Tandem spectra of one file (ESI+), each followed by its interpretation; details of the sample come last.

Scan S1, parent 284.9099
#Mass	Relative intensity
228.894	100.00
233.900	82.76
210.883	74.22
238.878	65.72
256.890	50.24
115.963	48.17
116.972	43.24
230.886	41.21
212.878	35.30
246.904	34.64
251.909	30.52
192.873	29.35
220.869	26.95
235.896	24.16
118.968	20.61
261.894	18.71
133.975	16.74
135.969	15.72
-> Likely inorganic or metal-containing ion. Eluted at 711 s.

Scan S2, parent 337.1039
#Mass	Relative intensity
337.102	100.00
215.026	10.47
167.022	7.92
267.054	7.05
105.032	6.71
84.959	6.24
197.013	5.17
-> Tentative composition C18H18NaO5+. This scan alone may not settle the call. Eluted at 737 s.

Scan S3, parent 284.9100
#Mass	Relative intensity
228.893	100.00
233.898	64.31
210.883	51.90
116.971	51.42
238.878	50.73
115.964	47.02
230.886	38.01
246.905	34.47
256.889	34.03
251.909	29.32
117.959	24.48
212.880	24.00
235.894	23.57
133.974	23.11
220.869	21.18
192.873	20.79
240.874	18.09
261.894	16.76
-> Likely inorganic or metal-containing ion. Eluted at 713 s.

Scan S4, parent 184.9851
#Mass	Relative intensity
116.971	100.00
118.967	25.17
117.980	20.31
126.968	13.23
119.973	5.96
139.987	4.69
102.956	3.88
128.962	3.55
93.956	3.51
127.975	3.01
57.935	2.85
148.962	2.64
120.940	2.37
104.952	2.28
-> Likely inorganic or metal-containing ion. Eluted at 708 s.

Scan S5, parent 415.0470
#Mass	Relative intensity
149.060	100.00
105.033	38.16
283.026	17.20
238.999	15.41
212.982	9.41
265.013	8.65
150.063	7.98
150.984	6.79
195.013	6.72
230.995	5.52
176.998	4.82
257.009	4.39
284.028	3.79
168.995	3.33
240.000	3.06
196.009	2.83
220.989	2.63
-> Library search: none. Formula: undetermined. Eluted at 748 s.

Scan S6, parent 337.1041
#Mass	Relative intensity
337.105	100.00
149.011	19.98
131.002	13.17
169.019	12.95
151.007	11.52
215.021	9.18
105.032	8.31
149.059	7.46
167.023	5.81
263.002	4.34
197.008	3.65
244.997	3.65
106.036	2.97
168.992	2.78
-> Tentative composition C18H18NaO5+. This scan alone may not settle the call. Eluted at 752 s.

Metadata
Organism or sample type: Homo sapiens
Acquired on: maXis
Preparation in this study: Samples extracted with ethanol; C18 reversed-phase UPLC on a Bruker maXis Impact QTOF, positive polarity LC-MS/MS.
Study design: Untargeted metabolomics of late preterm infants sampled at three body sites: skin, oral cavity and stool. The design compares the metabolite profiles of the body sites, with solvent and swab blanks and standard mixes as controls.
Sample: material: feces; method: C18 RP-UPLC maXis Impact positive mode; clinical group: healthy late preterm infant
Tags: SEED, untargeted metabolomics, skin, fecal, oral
